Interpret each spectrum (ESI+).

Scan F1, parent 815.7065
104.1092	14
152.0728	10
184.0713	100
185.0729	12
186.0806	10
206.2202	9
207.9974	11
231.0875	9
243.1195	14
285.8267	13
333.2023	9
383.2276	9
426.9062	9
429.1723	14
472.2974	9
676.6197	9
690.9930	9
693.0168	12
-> The ion is C47H96N2O6P+. A better scan would help confirm this. RT = 434 s

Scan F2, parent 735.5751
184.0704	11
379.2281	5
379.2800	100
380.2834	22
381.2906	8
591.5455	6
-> Tentative composition C42H80NaO8+. (p = 0.84). RT = 513 s.
Peaks:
- 379.2800 = C21H40NaO4+

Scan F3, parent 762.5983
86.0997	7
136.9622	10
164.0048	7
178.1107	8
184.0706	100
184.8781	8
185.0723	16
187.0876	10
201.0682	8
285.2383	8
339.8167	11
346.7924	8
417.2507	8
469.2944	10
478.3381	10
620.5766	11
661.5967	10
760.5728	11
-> The ion is C42H85NO8P+. RT = 565 s

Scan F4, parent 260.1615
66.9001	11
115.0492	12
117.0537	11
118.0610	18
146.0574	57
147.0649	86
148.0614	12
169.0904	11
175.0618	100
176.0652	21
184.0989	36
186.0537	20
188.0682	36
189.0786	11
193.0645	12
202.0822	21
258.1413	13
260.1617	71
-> Small ions: 117.0537 C5H9O3+, 115.0492 C4H7N2O2+. RT = 662 s

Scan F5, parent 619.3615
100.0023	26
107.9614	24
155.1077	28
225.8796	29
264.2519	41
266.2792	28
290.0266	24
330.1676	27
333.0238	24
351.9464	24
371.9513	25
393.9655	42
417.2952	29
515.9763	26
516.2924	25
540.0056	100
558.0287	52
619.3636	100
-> Small ions: 155.1077 C9H15O2+, 100.0023 C3H2NO3+. RT = 681 s

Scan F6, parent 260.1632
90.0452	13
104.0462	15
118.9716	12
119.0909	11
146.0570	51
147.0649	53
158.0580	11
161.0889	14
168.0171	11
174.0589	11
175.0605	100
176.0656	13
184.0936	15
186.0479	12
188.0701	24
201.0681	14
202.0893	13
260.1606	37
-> Tentative composition C16H22NO2+. Some main peaks are unassigned, so the spectrum may be mixed. RT = 758 s

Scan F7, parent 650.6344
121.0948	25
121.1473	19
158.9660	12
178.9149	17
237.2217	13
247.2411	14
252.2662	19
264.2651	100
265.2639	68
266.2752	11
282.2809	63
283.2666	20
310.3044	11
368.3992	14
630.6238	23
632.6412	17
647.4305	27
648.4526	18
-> Tentative composition C42H82NO3+. What was isolated is the M+2 isotope of that ion. RT = 764 s

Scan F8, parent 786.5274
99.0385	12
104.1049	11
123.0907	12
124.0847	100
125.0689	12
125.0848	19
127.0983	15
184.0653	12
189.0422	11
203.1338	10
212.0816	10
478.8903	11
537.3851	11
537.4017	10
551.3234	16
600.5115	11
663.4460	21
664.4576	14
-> Tentative composition C42H77NO10P+. A better scan would help confirm this. RT = 772 s

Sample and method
Source given for the study: Homo sapiens
MS platform: maXis
Preparation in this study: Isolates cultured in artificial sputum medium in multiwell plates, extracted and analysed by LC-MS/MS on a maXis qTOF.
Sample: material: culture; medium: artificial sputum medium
Title: CF Strains ASM Media
Repository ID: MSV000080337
